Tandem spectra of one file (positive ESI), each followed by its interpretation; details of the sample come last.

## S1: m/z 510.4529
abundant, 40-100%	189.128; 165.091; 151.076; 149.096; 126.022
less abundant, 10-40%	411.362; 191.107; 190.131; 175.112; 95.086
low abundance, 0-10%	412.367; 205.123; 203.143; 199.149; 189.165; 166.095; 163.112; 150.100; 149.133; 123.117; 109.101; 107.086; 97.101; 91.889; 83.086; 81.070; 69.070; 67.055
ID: Ranked ion formulas (unconfirmed): C31H60NO4+ (79% of fragment height). Assuming C31H60NO4+: peaks explained: 411.362 C29H47O+, 205.123 C13H17O2+, 203.143 C14H19O+, 191.107 C12H15O2+, 189.165 C14H21+, 189.128 C13H17O+, 175.112 C12H15O+, 165.091 C10H13O2+, 163.112 C11H15O+, 151.076 C9H11O2+, 149.133 C11H17+, 149.096 C10H13O+, 123.117 C9H15+, 109.101 C8H13+, 97.101 C7H13+, 95.086 C7H11+, 83.086 C6H11+, 81.070 C6H9+, 69.070 C5H9+. Eluted at 5.2 min.

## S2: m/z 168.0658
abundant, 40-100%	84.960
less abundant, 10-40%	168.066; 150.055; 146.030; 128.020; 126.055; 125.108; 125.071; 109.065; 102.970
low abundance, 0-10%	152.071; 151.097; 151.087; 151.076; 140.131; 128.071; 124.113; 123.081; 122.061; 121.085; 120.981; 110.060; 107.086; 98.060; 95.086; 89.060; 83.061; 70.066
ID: Ion C8H10NO3+, likely [M+H]+ of C8H9NO3; structure open. Some main peaks are unassigned, so the spectrum may be mixed. Eluted at 9.0 min.

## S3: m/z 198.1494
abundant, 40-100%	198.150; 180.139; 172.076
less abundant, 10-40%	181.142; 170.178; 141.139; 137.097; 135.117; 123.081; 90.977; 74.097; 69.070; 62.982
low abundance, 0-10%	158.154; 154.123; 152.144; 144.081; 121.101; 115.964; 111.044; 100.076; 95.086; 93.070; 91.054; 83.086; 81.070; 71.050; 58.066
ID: Best ion formula, uncertain: C11H20NO2+. Eluted at 6.4 min.
Peak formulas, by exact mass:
  58.066 C3H8N+
  69.070 C5H9+
  71.050 C4H7O+
  74.097 C4H12N+
  81.070 C6H9+
  83.086 C6H11+
  91.054 C7H7+
  93.070 C7H9+
  95.086 C7H11+
  100.076 C5H10NO+
  111.044 C6H7O2+
  121.101 C9H13+
  123.081 C8H11O+
  135.117 C10H15+
  137.097 C9H13O+
  152.144 C10H18N+
  154.123 C9H16NO+
  180.139 C11H18NO+
  198.150 C11H20NO2+ precursor

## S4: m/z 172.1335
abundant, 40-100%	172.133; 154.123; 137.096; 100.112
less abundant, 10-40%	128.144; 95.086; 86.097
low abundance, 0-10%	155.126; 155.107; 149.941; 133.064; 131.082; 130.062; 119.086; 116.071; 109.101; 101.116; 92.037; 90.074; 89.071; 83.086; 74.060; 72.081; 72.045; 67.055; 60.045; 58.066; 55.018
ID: Likely gabapentin, NCC1(CC(=O)O)CCCCC1 (C9H17NO2, [M+H]+). Eluted at 6.7 min.
Peak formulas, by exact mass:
  60.045 C2H6NO+
  72.045 C3H6NO+
  72.081 C4H10N+
  86.097 C5H12N+
  95.086 C7H11+
  100.112 C6H14N+
  109.101 C8H13+
  116.071 C5H10NO2+
  119.086 C9H11+
  128.144 C8H18N+
  137.096 C9H13O+
  154.123 C9H16NO+
  155.107 C9H15O2+
  172.133 C9H18NO2+ precursor
Structure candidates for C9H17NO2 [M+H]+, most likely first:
  gabapentin, NCC1(CC(=O)O)CCCCC1 (79%)
  none of these (21%)

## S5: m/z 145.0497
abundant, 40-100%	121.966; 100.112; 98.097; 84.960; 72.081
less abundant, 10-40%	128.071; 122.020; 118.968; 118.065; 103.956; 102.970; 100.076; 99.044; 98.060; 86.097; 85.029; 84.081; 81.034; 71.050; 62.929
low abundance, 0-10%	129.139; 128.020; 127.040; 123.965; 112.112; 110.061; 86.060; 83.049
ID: Neutral losses: CH2O2 to 99.044, C2H4O2 to 85.029, CH2O2 + H2O to 81.034, C2H2O3 to 71.050. Small ions: 127.040 C6H7O3+, 110.061 C6H8NO+, 99.044 C5H7O2+, 85.029 C4H5O2+, 83.049 C5H7O+, 81.034 C5H5O+, 71.050 C4H7O+. Eluted at 8.9 min.

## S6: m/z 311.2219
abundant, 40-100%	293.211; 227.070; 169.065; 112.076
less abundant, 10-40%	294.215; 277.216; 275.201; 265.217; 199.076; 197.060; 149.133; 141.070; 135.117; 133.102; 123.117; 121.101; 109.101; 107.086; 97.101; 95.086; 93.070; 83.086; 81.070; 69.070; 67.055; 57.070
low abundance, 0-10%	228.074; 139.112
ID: Best ion formula, uncertain: C18H31O4+. Eluted at 5.2 min.
Peak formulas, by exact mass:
  57.070 C4H9+
  67.055 C5H7+
  69.070 C5H9+
  81.070 C6H9+
  83.086 C6H11+
  93.070 C7H9+
  95.086 C7H11+
  97.101 C7H13+
  107.086 C8H11+
  109.101 C8H13+
  121.101 C9H13+
  123.117 C9H15+
  133.102 C10H13+
  135.117 C10H15+
  139.112 C9H15O+
  141.070 C11H9+
  149.133 C11H17+
  265.217 C17H29O2+
  275.201 C18H27O2+
  293.211 C18H29O3+

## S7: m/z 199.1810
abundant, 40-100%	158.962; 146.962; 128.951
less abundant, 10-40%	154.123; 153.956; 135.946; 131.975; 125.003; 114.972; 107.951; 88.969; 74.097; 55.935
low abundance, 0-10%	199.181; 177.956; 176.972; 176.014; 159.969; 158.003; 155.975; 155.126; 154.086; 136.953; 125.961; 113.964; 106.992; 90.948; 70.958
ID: Best ion formula, uncertain: C11H23N2O+. The call may need more than this one scan. Some main peaks are unassigned, so the spectrum may be mixed. Eluted at 9.7 min.

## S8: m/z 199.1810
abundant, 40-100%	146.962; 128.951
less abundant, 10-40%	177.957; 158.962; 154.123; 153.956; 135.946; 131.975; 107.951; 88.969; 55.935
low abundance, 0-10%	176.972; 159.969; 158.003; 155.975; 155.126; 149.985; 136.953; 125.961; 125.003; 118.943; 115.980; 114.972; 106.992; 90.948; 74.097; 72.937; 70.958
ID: Best ion formula, uncertain: C11H23N2O+. The call may need more than this one scan. Some main peaks are unassigned, so the spectrum may be mixed. Eluted at 9.0 min.

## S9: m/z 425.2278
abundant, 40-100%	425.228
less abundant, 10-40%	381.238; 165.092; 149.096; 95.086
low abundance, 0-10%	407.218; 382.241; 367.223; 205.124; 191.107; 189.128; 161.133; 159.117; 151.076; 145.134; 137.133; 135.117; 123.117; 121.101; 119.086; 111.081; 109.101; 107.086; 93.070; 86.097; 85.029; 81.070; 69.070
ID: Neutral losses: H2O to 407.218, CO2 to 381.238. Ranked ion formulas (unconfirmed): C21H33N2O7+ (96% of fragment height). Top candidate: [M+H]+ of C21H32N2O7. Assuming C21H33N2O7+: assigned ions: 407.218 C21H31N2O6+, 381.238 C20H33N2O5+, 367.223 C19H31N2O5+, 205.124 C13H17O2+, 191.107 C12H15O2+, 189.128 C13H17O+, 165.092 C10H13O2+, 161.133 C12H17+, 159.117 C12H15+, 151.076 C9H11O2+, 149.096 C10H13O+, 145.134 C7H17N2O+, 137.133 C10H17+, 135.117 C10H15+, 123.117 C9H15+, 121.101 C9H13+, 119.086 C9H11+, 111.081 C7H11O+, 109.101 C8H13+, 107.086 C8H11+, 95.086 C7H11+, 93.070 C7H9+, 86.097 C5H12N+, 85.029 C4H5O2+, 81.070 C6H9+, 69.070 C5H9+. Eluted at 5.5 min.

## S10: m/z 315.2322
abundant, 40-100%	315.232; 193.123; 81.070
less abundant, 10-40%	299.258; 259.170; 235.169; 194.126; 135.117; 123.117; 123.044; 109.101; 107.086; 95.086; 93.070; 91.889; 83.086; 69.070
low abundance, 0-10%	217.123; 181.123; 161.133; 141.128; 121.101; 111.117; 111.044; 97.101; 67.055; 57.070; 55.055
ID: [M+H]+ of C21H30O2; a weak lead is CC=CC1CCC(C)=CC1c1c(O)cc(CCCCC)cc1O or something close to it. Eluted at 6.0 min.
Peak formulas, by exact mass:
  55.055 C4H7+
  57.070 C4H9+
  67.055 C5H7+
  69.070 C5H9+
  81.070 C6H9+
  83.086 C6H11+
  93.070 C7H9+
  95.086 C7H11+
  97.101 C7H13+
  107.086 C8H11+
  109.101 C8H13+
  111.044 C6H7O2+
  111.117 C8H15+
  121.101 C9H13+
  123.044 C7H7O2+
  123.117 C9H15+
  135.117 C10H15+
  141.128 C9H17O+
  161.133 C12H17+
  181.123 C11H17O2+
  193.123 C12H17O2+
  217.123 C14H17O2+
  235.169 C15H23O2+
  259.170 C17H23O2+
  315.232 C21H31O2+ precursor
Structure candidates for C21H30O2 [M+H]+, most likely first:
  delta9-Tetrahydrocannabinol, CCCCCc1cc(O)c2c(c1)OC(C)(C)C1CCC(C)=CC21 (30%)
  Cannabidiol, C=C(C)C1CCC(C)=CC1c1c(O)cc(CCCCC)cc1O (18%)
  Cannabichromene, CCCCCc1cc(O)c2c(c1)OC(C)(CCC=C(C)C)C=C2 (7%)
  Abnormal cannabidiol, C=C(C)C1CCC(C)=CC1c1c(O)cc(O)cc1CCCCC (5%)
  CC=CC1CCC(C)=CC1c1c(O)cc(CCCCC)cc1O (3%)
  none of these (37%)

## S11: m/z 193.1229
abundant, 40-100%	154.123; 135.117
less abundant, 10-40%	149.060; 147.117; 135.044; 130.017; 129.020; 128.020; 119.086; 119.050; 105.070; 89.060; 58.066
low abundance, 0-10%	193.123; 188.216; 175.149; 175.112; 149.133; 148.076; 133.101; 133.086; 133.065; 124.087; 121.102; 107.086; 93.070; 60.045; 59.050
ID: Best ion formula, uncertain: C12H17O2+. The call may need more than this one scan. Eluted at 5.3 min.
Peak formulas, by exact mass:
  93.070 C7H9+
  105.070 C8H9+
  107.086 C8H11+
  119.050 C8H7O+
  119.086 C9H11+
  121.102 C9H13+
  133.065 C9H9O+
  133.101 C10H13+
  135.044 C8H7O2+
  135.117 C10H15+
  147.117 C11H15+
  149.060 C9H9O2+
  175.112 C12H15O+
  193.123 C12H17O2+ precursor

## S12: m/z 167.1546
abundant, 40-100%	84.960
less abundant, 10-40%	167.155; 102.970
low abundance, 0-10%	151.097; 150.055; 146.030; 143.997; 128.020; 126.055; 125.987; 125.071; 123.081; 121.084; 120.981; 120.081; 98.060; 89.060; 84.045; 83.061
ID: Not annotated. Eluted at 9.3 min.

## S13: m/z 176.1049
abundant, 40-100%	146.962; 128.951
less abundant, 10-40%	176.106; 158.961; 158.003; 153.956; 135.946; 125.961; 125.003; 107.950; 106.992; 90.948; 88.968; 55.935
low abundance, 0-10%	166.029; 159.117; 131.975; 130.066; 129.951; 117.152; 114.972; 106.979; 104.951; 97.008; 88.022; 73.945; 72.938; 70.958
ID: Best ion formula, uncertain: C9H15NNaO+. Another ion of the same compound would help confirm this. Some main peaks are unassigned, so the spectrum may be mixed. Eluted at 9.5 min.

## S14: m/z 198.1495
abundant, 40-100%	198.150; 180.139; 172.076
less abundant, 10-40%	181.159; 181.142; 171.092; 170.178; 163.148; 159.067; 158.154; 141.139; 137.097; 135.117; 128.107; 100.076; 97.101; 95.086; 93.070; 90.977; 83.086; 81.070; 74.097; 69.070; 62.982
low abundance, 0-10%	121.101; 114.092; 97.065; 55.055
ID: Best ion formula, uncertain: C11H20NO2+. Eluted at 7.0 min.
Peak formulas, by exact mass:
  55.055 C4H7+
  69.070 C5H9+
  74.097 C4H12N+
  81.070 C6H9+
  83.086 C6H11+
  93.070 C7H9+
  95.086 C7H11+
  97.065 C6H9O+
  97.101 C7H13+
  100.076 C5H10NO+
  114.092 C6H12NO+
  121.101 C9H13+
  128.107 C7H14NO+
  135.117 C10H15+
  137.097 C9H13O+
  180.139 C11H18NO+
  198.150 C11H20NO2+ precursor

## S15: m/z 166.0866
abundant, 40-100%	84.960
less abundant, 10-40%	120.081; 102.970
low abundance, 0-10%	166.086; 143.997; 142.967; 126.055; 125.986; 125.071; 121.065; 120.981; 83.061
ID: Composition C9H12NO2+; not identified further. Some main peaks are unassigned, so the spectrum may be mixed. Eluted at 9.8 min.

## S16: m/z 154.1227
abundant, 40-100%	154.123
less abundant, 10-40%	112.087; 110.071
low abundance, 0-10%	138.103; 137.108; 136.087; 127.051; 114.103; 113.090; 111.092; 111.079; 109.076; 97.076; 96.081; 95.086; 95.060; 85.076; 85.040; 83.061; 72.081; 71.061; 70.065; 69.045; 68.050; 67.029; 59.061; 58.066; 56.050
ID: Best ion formula, uncertain: C9H16NO+. Eluted at 8.1 min.

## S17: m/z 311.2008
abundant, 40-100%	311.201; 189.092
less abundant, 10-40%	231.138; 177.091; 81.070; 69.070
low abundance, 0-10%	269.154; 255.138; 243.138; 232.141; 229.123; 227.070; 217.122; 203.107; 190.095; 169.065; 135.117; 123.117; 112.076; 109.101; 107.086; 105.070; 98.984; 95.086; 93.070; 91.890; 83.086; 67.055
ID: Ion C21H27O2+, likely [M+H]+ of C21H26O2; structure open. Eluted at 5.4 min.
Peak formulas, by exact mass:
  67.055 C5H7+
  69.070 C5H9+
  81.070 C6H9+
  83.086 C6H11+
  93.070 C7H9+
  95.086 C7H11+
  105.070 C8H9+
  107.086 C8H11+
  109.101 C8H13+
  123.117 C9H15+
  135.117 C10H15+
  169.065 C12H9O+
  177.091 C11H13O2+
  189.092 C12H13O2+
  203.107 C13H15O2+
  217.122 C14H17O2+
  229.123 C15H17O2+
  231.138 C15H19O2+
  243.138 C16H19O2+
  255.138 C17H19O2+
  269.154 C18H21O2+
  311.201 C21H27O2+ precursor
Structure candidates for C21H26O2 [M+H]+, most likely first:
  C#CCCCc1cc(O)c(C2C=C(C)CCC2C(=C)C)c(O)c1 (15%)
  C=C(C)C1CCC(C)=CC1c1c(O)cc(C2=CCCC2)cc1O (in silico) (4%)
  none of these (81%)

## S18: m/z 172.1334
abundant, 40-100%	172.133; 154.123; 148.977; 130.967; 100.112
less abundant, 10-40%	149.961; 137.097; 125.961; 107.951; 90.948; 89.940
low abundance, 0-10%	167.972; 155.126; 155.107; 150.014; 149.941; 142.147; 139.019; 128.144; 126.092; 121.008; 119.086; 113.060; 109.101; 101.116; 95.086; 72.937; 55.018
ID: Composition C9H18NO2+; not identified further. Some main peaks are unassigned, so the spectrum may be mixed. Eluted at 9.2 min.

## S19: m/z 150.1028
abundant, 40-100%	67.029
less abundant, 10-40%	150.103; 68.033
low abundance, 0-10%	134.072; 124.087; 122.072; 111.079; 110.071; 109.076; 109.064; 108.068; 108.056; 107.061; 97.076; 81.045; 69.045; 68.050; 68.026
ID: Ion C8H12N3+, likely [M+H]+ of C8H11N3; structure open. Eluted at 8.1 min.
Peak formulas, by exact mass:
  67.029 C3H3N2+
  107.061 C6H7N2+
  109.076 C6H9N2+
  110.071 C5H8N3+
  122.072 C6H8N3+
  150.103 C8H12N3+ precursor

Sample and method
Organism: Homo sapiens
MS platform: Q Exactive
Preparation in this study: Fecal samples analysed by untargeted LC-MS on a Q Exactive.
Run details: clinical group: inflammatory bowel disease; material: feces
Data set: IBD Stool Samples Metabolomics
Accession: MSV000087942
